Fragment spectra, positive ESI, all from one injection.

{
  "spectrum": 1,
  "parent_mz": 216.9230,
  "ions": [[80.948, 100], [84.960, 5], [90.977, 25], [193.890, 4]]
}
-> Reads as inorganic or metal-containing ion. (p = 0.80). Elutes at 0.8 min.

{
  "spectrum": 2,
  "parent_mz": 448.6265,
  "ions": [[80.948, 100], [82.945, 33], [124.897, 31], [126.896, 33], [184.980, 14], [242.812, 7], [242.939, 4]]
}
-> Reads as inorganic or metal-containing ion. (p = 0.80). Elutes at 1.0 min.

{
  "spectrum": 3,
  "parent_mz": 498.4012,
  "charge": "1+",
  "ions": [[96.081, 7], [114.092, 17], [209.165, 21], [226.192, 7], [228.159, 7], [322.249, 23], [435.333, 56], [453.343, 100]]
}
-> By mass alone: 114.092 C6H12NO+, 96.081 C6H10N+. Elutes at 4.6 min.

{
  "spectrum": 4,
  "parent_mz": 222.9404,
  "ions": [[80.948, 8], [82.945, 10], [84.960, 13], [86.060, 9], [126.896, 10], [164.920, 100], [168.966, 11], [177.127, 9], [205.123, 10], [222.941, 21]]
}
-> Reads as inorganic or metal-containing ion. (p = 0.80). Elutes at 0.8 min.

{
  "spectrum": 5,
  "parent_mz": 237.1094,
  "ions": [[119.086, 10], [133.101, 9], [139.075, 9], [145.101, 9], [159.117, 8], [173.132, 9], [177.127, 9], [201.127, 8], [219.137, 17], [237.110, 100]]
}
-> Tentative composition C11H18NaO4+. (p = 0.59). Elutes at 6.1 min.
Peak assignments: 119.086: C9H11+; 133.101: C10H13+; 139.075: C8H11O2+ (C3H7NaO2 lost); 145.101: C11H13+ (H5NaO4 lost); 237.110: C11H18NaO4+ precursor

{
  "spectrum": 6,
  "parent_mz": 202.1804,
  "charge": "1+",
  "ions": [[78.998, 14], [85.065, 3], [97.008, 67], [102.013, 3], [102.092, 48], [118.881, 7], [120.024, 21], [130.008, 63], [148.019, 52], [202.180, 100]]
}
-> Composition C11H24NO2+; not identified further. Much of the strong signal is not assigned to this ion. Elutes at 0.8 min.

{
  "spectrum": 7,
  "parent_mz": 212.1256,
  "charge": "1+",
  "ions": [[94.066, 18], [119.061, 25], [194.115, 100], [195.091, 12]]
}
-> Losses from the precursor: H2O to 194.115. Formula candidates: C9H19NNaO3+ (60% of fragment height). Elutes at 4.6 min.

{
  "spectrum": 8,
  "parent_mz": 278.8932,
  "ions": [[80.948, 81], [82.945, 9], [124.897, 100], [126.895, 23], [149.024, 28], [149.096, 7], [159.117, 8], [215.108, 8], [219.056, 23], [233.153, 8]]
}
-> Reads as inorganic or metal-containing ion. This scan alone may not settle the call. (p = 0.78). Elutes at 0.8 min.

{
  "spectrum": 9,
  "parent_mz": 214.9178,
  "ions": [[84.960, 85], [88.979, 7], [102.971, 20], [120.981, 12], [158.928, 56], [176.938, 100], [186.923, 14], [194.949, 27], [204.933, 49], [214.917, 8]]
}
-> Reads as inorganic or metal-containing ion. (p = 0.80). Elutes at 0.9 min.

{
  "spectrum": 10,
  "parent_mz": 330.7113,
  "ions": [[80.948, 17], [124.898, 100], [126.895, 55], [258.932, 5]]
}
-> Reads as inorganic or metal-containing ion. (p = 0.80). Elutes at 0.8 min.

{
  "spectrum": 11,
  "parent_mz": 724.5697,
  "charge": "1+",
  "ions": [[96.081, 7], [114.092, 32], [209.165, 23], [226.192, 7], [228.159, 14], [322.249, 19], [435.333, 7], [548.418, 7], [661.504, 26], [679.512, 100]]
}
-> By mass alone: 114.092 C6H12NO+, 96.081 C6H10N+. Elutes at 5.3 min.

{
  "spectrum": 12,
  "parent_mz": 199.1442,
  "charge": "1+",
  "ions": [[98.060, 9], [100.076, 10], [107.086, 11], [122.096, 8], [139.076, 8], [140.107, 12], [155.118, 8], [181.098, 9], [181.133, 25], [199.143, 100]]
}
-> Likely formula C10H18N2O2 ([M+H]+, ion C10H19N2O2+). (p = 0.72). Elutes at 0.5 min.
Peak assignments: 98.060: C5H8NO+; 100.076: C5H10NO+ (C5H9NO lost); 107.086: C8H11+ (C2H8N2O2 lost); 122.096: C8H12N+ (C2H7NO2 lost); 139.076: C8H11O2+ (C2H8N2 lost); 140.107: C8H14NO+ (C2H5NO lost); 155.118: C8H15N2O+ (C2H4O lost); 181.133: C10H17N2O+ (H2O lost); 199.143: C10H19N2O2+ precursor

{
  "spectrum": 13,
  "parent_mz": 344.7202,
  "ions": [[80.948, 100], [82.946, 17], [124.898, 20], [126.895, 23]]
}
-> Reads as inorganic or metal-containing ion. (p = 0.80). Elutes at 0.8 min.

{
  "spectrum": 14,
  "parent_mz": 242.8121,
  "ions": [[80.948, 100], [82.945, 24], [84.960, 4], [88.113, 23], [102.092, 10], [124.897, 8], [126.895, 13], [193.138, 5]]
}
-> Reads as inorganic or metal-containing ion. (p = 0.80). Elutes at 0.8 min.

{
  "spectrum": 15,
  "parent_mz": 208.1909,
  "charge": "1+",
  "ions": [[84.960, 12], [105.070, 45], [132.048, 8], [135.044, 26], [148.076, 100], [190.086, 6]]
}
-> Tentative composition C10H26NO3+. This spectrum alone may not be enough to confirm it. Elutes at 5.3 min.

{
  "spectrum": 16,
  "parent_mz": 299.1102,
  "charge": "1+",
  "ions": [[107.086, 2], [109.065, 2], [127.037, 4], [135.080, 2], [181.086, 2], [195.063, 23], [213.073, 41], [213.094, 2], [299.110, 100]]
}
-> Tentatively 3R-[3R-(3R-Hydroxybutyryloxy)-butyryloxy)buteric acid, CC(O)CC(=O)OC(C)CC(=O)OC(C)CC(=O)O (C12H20O7, [M+Na]+). (p = 0.68). Elutes at 5.3 min.
Structure candidates for C12H20O7 [M+Na]+, most likely first: 3R-[3R-(3R-Hydroxybutyryloxy)-butyryloxy)buteric acid, CC(O)CC(=O)OC(C)CC(=O)OC(C)CC(=O)O, p=68%; other, p=32%
Peak assignments: 107.086: C8H11+; 109.065: C7H9O+; 127.037: C4H8NaO3+; 135.080: C9H11O+; 181.086: C10H13O3+; 195.063: C8H12NaO4+; 213.073: C8H14NaO5+ (C4H6O2 lost); 299.110: C12H20NaO7+ precursor

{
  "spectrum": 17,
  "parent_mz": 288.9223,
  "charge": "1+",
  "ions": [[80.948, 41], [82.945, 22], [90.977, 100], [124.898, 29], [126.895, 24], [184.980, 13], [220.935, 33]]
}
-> Reads as inorganic or metal-containing ion. (p = 0.80). Elutes at 0.9 min.

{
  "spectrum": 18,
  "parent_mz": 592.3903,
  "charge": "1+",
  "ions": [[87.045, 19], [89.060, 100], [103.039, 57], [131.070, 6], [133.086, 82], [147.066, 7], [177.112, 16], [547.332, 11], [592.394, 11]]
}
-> Likely formula C26H54O13 ([M+NH4]+, ion C26H58NO13+). (p = 0.79). Elutes at 4.7 min.
Structure candidates for C26H54O13 [M+NH4]+, most likely first: CCOCCOCCOCCOCCOCCOCCOCCOCCOCCOCCOCCOCCO, p=16%; OCCOCCOCCOCCOCCOCCCCOCCOCCOCCOCCOCCOCCO, p=9%; other, p=75%
Peak assignments: 87.045: C4H7O2+; 89.060: C4H9O2+; 103.039: C4H7O3+; 131.070: C6H11O3+; 133.086: C6H13O3+; 147.066: C6H11O4+; 177.112: C8H17O4+; 592.394: C26H58NO13+ precursor

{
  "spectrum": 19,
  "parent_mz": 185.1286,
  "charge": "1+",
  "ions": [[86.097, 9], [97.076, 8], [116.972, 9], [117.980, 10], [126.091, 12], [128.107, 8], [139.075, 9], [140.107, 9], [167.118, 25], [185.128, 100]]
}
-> Likely formula C9H16N2O2 ([M+H]+, ion C9H17N2O2+). (p = 0.73). Elutes at 0.5 min.
Peak assignments: 86.097: C5H12N+ (C4H5NO2 lost); 97.076: C5H9N2+ (C4H8O2 lost); 126.091: C7H12NO+ (C2H5NO lost); 128.107: C7H14NO+ (C2H3NO lost); 139.075: C8H11O2+ (CH6N2 lost); 140.107: C8H14NO+ (CH3NO lost); 167.118: C9H15N2O+ (H2O lost); 185.128: C9H17N2O2+ precursor

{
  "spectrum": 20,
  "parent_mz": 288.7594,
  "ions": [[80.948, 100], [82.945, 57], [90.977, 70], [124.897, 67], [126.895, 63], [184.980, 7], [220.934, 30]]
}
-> Reads as inorganic or metal-containing ion. (p = 0.80). Elutes at 0.8 min.

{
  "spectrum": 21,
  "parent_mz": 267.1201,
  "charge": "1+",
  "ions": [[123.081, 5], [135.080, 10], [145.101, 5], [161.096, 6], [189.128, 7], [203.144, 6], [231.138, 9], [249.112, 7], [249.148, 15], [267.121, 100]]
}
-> Tentative composition C12H20NaO5+. This spectrum alone may not be enough to confirm it. (p = 0.63). Elutes at 6.0 min.
Peak assignments: 123.081: C8H11O+; 135.080: C9H11O+; 145.101: C11H13+; 161.096: C11H13O+; 267.121: C12H20NaO5+ precursor

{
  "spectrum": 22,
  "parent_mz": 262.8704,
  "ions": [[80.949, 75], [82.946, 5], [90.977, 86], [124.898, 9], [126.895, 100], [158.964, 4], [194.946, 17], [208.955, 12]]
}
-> Reads as inorganic or metal-containing ion. (p = 0.80). Elutes at 0.9 min.

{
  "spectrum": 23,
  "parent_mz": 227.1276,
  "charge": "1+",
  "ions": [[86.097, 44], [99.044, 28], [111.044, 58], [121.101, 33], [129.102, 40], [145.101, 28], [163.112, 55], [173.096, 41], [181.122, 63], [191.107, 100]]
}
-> Losses from the precursor: 2 H2O to 191.107, CH2O2 to 181.122, 3 H2O to 173.096, CH2O2 + H2O to 163.112. By mass alone: 121.101 C9H13+, 111.044 C6H7O2+, 99.044 C5H7O2+, 86.097 C5H12N+. Elutes at 6.0 min.

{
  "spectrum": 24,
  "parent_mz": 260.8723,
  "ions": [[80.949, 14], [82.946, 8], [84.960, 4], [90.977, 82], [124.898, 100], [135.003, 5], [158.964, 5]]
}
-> Reads as inorganic or metal-containing ion. (p = 0.80). Elutes at 0.9 min.

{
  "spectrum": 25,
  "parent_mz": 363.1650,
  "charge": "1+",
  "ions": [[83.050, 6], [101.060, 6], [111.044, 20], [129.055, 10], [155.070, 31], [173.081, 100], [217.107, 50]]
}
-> Tentatively O=C(O)CCCCC(=O)OCCOCCOC(=O)CCCCC(=O)O (C16H26O9, [M+H]+). (p = 0.56). Elutes at 5.8 min.
Structure candidates for C16H26O9 [M+H]+, most likely first: O=C(O)CCCCC(=O)OCCOCCOC(=O)CCCCC(=O)O, p=56%; other, p=44%
Peak assignments: 83.050: C5H7O+; 101.060: C5H9O2+; 111.044: C6H7O2+; 129.055: C6H9O3+; 155.070: C8H11O3+; 173.081: C8H13O4+; 217.107: C10H17O5+

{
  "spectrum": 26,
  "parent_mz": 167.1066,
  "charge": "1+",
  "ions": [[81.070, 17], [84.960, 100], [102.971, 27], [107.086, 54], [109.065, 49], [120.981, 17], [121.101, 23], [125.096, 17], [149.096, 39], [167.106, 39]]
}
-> Composition C10H15O2+; not identified further. (p = 1.00). Elutes at 4.6 min.
Peak assignments: 81.070: C6H9+ (C4H6O2 lost); 107.086: C8H11+ (C2H4O2 lost); 109.065: C7H9O+ (C3H6O lost); 121.101: C9H13+ (CH2O2 lost); 125.096: C8H13O+ (C2H2O lost); 149.096: C10H13O+ (H2O lost); 167.106: C10H15O2+ precursor

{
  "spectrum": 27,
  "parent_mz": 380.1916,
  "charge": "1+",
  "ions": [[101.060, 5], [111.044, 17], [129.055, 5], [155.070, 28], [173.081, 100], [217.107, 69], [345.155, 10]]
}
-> Likely O=C(O)CCCCC(=O)OCCOCCOC(=O)CCCCC(=O)O (C16H26O9, [M+NH4]+). (p = 0.79). Elutes at 5.7 min.
Structure candidates for C16H26O9 [M+NH4]+, most likely first: O=C(O)CCCCC(=O)OCCOCCOC(=O)CCCCC(=O)O, p=79%; other, p=21%
Peak assignments: 101.060: C5H9O2+ (piece *CCCCC(=O)O); 111.044: C6H7O2+; 129.055: C6H9O3+ (piece *C(=O)CCCCC(=O)O); 155.070: C8H11O3+; 173.081: C8H13O4+ (piece *CCOC(=O)CCCCC(=O)O); 217.107: C10H17O5+ (piece *CCOCCOC(=O)CCCCC(=O)O); 345.155: C16H25O8+ (H2O + NH3 lost)

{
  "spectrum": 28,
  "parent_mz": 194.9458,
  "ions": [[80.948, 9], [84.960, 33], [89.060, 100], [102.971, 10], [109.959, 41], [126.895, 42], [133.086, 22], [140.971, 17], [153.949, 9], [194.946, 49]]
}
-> Unassigned. Elutes at 1.0 min.

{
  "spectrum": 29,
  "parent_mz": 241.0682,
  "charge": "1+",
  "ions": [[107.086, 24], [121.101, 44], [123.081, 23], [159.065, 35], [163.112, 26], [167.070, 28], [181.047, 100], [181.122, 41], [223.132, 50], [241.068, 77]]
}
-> Losses from the precursor: C2H4O2 to 181.047. Elutes at 5.4 min.

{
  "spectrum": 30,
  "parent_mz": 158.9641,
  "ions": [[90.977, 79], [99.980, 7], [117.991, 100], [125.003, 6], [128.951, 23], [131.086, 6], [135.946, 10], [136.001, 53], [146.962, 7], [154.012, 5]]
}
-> Reads as inorganic or metal-containing ion. This scan alone may not settle the call. (p = 0.78). Elutes at 0.8 min.

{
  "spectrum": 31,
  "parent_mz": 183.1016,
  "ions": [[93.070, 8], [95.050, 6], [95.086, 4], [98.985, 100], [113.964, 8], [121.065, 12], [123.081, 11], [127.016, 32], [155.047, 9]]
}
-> Composition C10H15O3+; not identified further. Much of the strong signal is not assigned to this ion. Elutes at 5.8 min.

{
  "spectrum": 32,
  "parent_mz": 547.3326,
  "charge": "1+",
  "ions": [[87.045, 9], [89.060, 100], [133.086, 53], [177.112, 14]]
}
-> Likely dodecaethylene glycol, OCCOCCOCCOCCOCCOCCOCCOCCOCCOCCOCCOCCO (C24H50O13, [M+H]+). (p = 0.84). Elutes at 4.8 min.
Structure candidates for C24H50O13 [M+H]+, most likely first: dodecaethylene glycol, OCCOCCOCCOCCOCCOCCOCCOCCOCCOCCOCCOCCO, p=84%; other, p=16%
Peak assignments: 87.045: C4H7O2+; 89.060: C4H9O2+ (piece *CCOCCO); 133.086: C6H13O3+ (piece *CCOCCOCCO); 177.112: C8H17O4+ (piece *CCOCCOCCOCCO)

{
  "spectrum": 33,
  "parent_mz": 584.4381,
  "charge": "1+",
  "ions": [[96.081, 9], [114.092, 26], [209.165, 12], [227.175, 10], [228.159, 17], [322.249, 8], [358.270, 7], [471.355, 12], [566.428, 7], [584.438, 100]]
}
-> Likely NCCCCCC(=O)NCCCCCC(=O)NCCCCCC(=O)NCCCCCC(=O)NCCCCCC(=O)O (C30H57N5O6, [M+H]+). (p = 0.80). Elutes at 4.6 min.
Structure candidates for C30H57N5O6 [M+H]+, most likely first: NCCCCCC(=O)NCCCCCC(=O)NCCCCCC(=O)NCCCCCC(=O)NCCCCCC(=O)O, p=80%; other, p=20%
Peak assignments: 96.081: C6H10N+; 114.092: C6H12NO+ (piece *C(=O)CCCCCN); 209.165: C12H21N2O+; 227.175: C12H23N2O2+ (piece *C(=O)CCCCCNC(=O)CCCCCN); 228.159: C12H22NO3+ (piece *CCCCCC(=O)NCCCCCC(=O)O); 322.249: C18H32N3O2+; 471.355: C24H47N4O5+ (piece *NCCCCCC(=O)NCCCCCC(=O)NCCCCCC(=O)NCCCCCC(=O)O); 566.428: C30H56N5O5+ (H2O lost); 584.438: C30H58N5O6+ precursor

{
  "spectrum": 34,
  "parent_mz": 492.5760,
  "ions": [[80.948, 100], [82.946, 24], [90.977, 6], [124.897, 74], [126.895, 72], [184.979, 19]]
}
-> Reads as inorganic or metal-containing ion. (p = 0.80). Elutes at 1.0 min.

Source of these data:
Source given for the study: environmental samples
MS platform: Q Exactive
Preparation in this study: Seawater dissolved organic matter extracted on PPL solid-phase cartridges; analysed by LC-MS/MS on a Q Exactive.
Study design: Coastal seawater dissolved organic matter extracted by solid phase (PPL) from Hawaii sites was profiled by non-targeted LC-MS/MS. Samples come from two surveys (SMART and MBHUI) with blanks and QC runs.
Sample: extract: PPL solid phase extraction; material: seawater dissolved organic matter (PPL extract); setting: coastal survey (MBHUI)
Study: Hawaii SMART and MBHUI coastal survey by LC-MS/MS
